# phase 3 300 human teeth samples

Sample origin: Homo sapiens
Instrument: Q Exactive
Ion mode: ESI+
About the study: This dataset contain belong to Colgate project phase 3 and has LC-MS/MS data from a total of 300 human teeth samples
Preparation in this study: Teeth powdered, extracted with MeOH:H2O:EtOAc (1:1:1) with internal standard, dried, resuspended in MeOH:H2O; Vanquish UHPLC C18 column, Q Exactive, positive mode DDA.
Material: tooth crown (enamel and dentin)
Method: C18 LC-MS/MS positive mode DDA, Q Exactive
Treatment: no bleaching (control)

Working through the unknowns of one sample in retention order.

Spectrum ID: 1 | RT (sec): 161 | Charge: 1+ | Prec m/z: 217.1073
217.107/467 C10H17O5+ (precursor)
199.098/71 C10H15O4+
174.085/252
173.081/949 C8H13O4+
156.074/260
155.071/999 C8H11O3+
129.055/119 C6H9O3+
112.048/127
111.044/723 C6H7O2+
101.060/170 C5H9O2+
89.060/111 C4H9O2+
85.065/34
83.049/156 C5H7O+
55.055/82 C4H7+
Assignment: Tentatively Lactone G (AA-DEG), O=C1CCCCC(=O)OCCOCCO1 (C10H16O5, [M+H]+). Estimated probability 0.62.
Structure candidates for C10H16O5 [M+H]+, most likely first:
  Lactone G (AA-DEG), O=C1CCCCC(=O)OCCOCCO1, p=62%
  not listed, p=38%

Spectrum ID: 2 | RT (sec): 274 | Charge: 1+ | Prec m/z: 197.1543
161.133/64 C12H17+
155.974/53
139.112/161 C9H15O+
137.133/56 C10H17+
137.097/83 C9H13O+
123.081/545 C8H11O+
122.105/49
121.102/999 C9H13+
111.985/40
97.065/53 C6H9O+
95.086/88 C7H11+
83.086/85 C6H11+
83.049/102 C5H7O+
59.050/68 C3H7O+
Assignment: Ion C12H21O2+, likely [M+H]+ of C12H20O2; structure open. Estimated probability 0.77.

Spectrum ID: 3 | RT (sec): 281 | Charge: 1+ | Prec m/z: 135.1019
89.060/194 C4H9O2+
73.065/999 C4H9O+
59.050/35
Assignment: [M+H]+ of C6H14O3; a weak lead is 2-(2-Ethoxyethoxy)ethanol, CCOCCOCCO or something close to it. Likely class: Organooxygen compounds. Estimated probability 0.53.
Structure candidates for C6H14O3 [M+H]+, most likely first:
  2-(2-Ethoxyethoxy)ethanol, CCOCCOCCO, p=48%
  not listed, p=52%

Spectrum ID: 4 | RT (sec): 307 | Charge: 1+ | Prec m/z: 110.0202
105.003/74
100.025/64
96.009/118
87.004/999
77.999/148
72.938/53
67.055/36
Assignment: Probably not a sample metabolite as such: magnesium adduct ion, MgC2H4N3O+. Estimated probability 0.92.

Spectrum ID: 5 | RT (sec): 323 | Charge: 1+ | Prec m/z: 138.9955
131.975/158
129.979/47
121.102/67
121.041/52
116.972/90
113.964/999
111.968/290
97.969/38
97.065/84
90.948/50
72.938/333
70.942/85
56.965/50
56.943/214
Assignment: Reads as inorganic or metal-containing ion. Estimated probability 0.80.

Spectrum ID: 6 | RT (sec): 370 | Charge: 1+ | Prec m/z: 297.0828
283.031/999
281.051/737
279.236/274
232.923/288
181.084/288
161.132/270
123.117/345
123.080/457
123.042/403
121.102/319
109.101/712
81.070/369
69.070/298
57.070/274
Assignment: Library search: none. Formula: undetermined. Small ions: 123.080 C8H11O+, 81.070 C6H9+, 69.070 C5H9+, 57.070 C4H9+.

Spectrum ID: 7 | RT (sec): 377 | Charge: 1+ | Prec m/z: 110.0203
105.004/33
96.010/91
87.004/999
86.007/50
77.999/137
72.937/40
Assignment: Probably not a sample metabolite as such: magnesium adduct ion, MgC2H4N3O+. Estimated probability 0.92.

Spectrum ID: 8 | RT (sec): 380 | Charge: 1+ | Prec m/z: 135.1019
91.054/48
89.060/139 C4H9O2+
73.065/999 C4H9O+
63.004/43
Assignment: [M+H]+ of C6H14O3; a weak lead is 2-(2-Ethoxyethoxy)ethanol, CCOCCOCCO or something close to it. Estimated probability 0.52.
Structure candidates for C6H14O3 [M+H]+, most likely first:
  2-(2-Ethoxyethoxy)ethanol, CCOCCOCCO, p=48%
  not listed, p=52%

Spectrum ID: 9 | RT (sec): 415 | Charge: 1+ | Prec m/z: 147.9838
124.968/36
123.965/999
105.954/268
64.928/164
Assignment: Reads as inorganic or metal-containing ion. Estimated probability 0.80.

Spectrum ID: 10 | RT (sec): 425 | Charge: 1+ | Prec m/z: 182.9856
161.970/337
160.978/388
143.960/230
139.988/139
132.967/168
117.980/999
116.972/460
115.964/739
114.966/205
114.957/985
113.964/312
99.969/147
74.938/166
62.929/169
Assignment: Reads as inorganic or metal-containing ion. Estimated probability 0.80.

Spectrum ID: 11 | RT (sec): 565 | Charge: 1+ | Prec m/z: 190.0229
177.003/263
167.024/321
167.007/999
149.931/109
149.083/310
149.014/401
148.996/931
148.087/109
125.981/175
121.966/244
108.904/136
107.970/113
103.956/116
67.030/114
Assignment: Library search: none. Formula: undetermined. Small ions: 67.030 C3H3N2+.

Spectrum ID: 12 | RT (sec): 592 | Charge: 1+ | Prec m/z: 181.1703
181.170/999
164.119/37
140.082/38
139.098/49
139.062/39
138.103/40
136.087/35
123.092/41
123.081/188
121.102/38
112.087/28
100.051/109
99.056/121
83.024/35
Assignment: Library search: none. Formula: undetermined. Small ions: 123.092 C7H11N2+, 121.102 C9H13+.

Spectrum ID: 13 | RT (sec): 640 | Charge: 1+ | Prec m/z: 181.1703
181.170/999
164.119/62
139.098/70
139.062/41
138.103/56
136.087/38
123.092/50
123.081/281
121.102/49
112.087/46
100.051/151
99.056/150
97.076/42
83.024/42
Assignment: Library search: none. Formula: undetermined. Small ions: 123.092 C7H11N2+, 121.102 C9H13+, 97.076 C5H9N2+.

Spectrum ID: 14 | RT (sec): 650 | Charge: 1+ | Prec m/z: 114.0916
114.092/999 C6H12NO+ (precursor)
97.077/187
96.081/87 C6H10N+
86.060/123 C4H8NO+
71.061/36
70.066/82 C4H8N+
67.030/69
56.050/41 C3H6N+
Assignment: Ion C6H12NO+, likely [M+H]+ of C6H11NO; structure open. Estimated probability 0.86.
